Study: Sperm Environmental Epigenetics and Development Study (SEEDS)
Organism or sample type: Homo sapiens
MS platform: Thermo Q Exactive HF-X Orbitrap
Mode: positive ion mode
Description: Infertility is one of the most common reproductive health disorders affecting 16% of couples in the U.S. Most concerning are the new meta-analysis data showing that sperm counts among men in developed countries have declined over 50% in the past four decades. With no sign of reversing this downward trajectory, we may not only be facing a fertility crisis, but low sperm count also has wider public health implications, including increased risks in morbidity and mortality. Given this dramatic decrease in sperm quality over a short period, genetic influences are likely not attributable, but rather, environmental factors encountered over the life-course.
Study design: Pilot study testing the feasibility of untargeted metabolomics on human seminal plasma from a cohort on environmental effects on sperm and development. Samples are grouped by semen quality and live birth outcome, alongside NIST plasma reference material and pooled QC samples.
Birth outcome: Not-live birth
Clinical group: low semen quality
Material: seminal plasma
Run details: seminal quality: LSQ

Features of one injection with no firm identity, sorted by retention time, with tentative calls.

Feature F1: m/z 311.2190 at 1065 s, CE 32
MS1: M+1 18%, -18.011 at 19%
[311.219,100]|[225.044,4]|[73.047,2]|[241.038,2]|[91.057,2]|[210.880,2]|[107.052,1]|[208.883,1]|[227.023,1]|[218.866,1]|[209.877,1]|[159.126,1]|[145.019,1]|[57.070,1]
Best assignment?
Likely magnesium adduct ion: MgC18H32ONa+.

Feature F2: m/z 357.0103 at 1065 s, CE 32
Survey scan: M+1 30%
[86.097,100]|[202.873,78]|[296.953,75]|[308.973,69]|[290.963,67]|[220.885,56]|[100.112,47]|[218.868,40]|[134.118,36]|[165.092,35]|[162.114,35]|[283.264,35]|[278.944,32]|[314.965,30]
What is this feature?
Likely inorganic or metal-containing ion.

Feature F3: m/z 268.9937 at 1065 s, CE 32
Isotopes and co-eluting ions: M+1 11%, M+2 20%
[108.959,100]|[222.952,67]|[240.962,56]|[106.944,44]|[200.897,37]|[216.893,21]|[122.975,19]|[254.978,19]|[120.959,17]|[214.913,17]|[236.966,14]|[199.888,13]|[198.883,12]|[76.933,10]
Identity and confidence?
Likely inorganic or metal-containing ion.

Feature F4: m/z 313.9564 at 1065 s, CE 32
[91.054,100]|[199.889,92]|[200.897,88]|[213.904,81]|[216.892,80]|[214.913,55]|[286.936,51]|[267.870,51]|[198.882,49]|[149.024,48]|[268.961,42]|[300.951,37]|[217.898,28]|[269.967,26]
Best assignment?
Likely inorganic or metal-containing ion.

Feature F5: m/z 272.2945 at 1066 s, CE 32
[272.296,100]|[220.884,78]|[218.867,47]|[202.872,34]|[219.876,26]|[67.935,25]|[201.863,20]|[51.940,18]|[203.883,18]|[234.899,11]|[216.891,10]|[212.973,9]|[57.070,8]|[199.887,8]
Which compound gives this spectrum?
Likely inorganic or metal-containing ion. The spectrum may be mixed.

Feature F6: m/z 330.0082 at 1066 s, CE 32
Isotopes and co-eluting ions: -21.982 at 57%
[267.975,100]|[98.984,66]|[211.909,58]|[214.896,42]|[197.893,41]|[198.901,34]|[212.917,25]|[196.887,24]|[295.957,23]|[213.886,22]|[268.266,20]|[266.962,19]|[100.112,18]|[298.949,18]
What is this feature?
Likely inorganic or metal-containing ion.

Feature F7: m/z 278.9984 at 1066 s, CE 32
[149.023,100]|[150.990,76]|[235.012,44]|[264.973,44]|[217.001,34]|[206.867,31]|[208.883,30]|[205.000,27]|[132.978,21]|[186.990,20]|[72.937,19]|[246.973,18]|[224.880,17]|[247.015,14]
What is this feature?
Likely inorganic or metal-containing ion. The spectrum may be mixed.

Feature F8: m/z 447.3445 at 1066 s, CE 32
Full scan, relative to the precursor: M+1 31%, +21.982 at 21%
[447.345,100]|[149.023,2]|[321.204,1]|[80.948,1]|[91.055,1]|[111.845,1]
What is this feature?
Composition C26H48NaO4+; not identified further.

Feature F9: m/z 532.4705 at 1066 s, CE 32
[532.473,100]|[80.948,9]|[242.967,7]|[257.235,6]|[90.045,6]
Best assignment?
Composition C32H63NNaO3+; not identified further. This ion alone may not settle the call.

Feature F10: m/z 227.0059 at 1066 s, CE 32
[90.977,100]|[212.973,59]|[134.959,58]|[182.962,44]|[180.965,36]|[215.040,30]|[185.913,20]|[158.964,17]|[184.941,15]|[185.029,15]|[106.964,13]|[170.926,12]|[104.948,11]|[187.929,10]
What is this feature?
Likely inorganic or metal-containing ion. The spectrum may be mixed.

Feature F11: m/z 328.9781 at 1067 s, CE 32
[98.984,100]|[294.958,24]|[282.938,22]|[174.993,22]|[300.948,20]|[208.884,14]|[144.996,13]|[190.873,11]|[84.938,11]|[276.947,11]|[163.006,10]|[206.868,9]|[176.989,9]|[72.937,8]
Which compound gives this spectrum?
Likely inorganic or metal-containing ion.

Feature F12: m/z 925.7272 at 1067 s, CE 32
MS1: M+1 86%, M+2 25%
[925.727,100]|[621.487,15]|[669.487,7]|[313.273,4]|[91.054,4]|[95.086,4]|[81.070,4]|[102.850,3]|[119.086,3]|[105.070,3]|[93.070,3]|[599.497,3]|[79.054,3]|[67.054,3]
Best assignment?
Likely formula C59H98O6 ([M+Na]+, ion C59H98NaO6+). Class: Glycerolipids.
Peak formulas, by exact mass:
m/z 67.054 C5H7+
m/z 79.054 C6H7+
m/z 81.070 C6H9+
m/z 91.054 C7H7+
m/z 93.070 C7H9+
m/z 95.086 C7H11+
m/z 105.070 C8H9+
m/z 119.086 C9H11+
m/z 313.273 C19H37O3+
m/z 669.487 C43H66NaO4+
m/z 925.727 C59H98NaO6+ precursor

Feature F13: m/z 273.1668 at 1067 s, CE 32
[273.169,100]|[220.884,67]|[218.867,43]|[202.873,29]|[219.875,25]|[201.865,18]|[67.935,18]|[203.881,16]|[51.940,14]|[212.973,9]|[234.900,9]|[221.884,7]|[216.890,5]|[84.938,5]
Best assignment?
Likely inorganic or metal-containing ion. The spectrum may be mixed.

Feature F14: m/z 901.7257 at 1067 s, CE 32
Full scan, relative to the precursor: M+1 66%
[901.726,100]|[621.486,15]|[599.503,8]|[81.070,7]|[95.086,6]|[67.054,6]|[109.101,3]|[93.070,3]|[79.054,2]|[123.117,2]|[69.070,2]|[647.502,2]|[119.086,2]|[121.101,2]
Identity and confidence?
Tentative composition C57H98NaO6+.
Peak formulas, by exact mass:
m/z 67.054 C5H7+
m/z 69.070 C5H9+
m/z 79.054 C6H7+
m/z 81.070 C6H9+
m/z 93.070 C7H9+
m/z 95.086 C7H11+
m/z 109.101 C8H13+
m/z 119.086 C9H11+
m/z 121.101 C9H13+
m/z 123.117 C9H15+
m/z 901.726 C57H98NaO6+ precursor

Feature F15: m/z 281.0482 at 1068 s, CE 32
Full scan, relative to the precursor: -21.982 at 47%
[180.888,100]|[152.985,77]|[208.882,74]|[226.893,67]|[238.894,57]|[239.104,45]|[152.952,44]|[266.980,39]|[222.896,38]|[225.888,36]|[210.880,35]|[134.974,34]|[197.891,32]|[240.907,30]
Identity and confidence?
Likely inorganic or metal-containing ion.

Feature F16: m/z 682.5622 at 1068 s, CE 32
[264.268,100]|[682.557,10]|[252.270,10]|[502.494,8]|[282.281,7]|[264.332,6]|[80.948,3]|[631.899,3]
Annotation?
Tentative composition C40H76NO7+. This ion alone may not settle the call.
Peak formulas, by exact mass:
m/z 264.268 C18H34N+
m/z 682.557 C40H76NO7+ precursor

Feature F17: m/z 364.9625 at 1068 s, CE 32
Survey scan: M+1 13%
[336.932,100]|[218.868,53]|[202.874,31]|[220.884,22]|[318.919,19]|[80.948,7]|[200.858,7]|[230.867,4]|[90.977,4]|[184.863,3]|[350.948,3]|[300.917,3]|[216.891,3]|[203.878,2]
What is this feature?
Likely inorganic or metal-containing ion.

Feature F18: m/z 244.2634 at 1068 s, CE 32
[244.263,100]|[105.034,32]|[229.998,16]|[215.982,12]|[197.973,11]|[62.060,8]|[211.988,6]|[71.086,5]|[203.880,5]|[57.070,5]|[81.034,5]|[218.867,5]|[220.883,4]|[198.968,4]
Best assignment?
Likely formula C15H33NO ([M+H]+, ion C15H34NO+). The spectrum may be mixed.

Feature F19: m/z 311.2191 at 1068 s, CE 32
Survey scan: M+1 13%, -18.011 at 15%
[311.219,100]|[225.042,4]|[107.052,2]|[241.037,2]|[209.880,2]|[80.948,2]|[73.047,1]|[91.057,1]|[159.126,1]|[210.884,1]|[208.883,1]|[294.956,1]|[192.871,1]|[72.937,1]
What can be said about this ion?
Likely magnesium adduct ion: MgC18H32ONa+.

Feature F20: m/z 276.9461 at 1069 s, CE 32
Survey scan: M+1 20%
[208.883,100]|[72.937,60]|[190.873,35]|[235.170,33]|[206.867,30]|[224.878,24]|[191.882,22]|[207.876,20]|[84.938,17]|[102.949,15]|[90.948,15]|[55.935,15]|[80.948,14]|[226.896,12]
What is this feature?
Likely inorganic or metal-containing ion.

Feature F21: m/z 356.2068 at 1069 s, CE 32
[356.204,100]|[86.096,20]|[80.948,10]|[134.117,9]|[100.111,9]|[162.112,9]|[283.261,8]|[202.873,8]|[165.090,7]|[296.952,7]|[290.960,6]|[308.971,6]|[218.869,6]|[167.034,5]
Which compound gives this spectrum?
By mass alone: 162.112 C7H16NO3+, 134.117 C6H16NO2+, 86.096 C5H12N+. Possible markers: 86.096 (leucine or isoleucine immonium). No confident formula. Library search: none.

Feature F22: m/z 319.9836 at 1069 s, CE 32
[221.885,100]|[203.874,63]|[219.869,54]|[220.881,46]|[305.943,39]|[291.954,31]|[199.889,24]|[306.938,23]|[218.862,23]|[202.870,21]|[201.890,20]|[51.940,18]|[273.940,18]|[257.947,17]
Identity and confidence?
Likely inorganic or metal-containing ion.

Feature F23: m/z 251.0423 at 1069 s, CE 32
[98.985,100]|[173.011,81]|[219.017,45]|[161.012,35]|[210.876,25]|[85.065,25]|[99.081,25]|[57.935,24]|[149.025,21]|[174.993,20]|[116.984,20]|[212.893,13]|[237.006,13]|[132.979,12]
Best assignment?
Precursor loses CH4O to 219.017. By mass alone: 99.081 C6H11O+, 85.065 C5H9O+. No confident formula. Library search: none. The spectrum may be mixed.

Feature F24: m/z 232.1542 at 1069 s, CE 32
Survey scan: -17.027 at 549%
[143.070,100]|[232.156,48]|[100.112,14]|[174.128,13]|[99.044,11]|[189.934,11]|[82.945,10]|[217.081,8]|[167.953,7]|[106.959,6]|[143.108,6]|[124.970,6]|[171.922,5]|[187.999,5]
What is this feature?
Tentative composition C11H22NO4+.
Peak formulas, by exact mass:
m/z 99.044 C5H7O2+
m/z 100.112 C6H14N+
m/z 143.070 C7H11O3+ loss of C4H11NO
m/z 143.108 C8H15O2+ loss of C3H7NO2
m/z 232.156 C11H22NO4+ precursor

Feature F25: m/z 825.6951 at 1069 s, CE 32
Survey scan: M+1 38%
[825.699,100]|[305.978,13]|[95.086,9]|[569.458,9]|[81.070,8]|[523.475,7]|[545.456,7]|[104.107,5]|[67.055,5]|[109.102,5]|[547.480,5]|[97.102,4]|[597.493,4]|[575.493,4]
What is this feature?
Tentative composition C51H94NaO6+. This scan alone may not settle the call.

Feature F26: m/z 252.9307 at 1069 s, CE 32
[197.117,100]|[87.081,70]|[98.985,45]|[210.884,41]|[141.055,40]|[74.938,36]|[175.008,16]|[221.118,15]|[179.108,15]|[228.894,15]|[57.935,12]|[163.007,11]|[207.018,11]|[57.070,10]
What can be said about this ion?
Precursor loses C3H6 to 210.884. No confident formula. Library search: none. The spectrum may be mixed.

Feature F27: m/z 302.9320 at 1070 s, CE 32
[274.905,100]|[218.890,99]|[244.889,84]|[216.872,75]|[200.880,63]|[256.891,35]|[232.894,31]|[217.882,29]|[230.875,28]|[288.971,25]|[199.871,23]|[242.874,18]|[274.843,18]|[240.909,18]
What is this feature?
Likely inorganic or metal-containing ion. The spectrum may be mixed.

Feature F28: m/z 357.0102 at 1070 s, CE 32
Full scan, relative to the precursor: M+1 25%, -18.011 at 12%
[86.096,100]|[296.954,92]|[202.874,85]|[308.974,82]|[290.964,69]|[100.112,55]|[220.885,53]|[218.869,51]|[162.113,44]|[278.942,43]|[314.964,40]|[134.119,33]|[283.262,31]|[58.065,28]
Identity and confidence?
Likely inorganic or metal-containing ion.

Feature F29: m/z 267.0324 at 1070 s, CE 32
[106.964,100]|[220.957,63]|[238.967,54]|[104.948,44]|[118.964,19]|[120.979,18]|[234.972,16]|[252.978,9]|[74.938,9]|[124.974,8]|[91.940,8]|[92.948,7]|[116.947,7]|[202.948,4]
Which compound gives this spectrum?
Likely inorganic or metal-containing ion. The spectrum may be mixed.
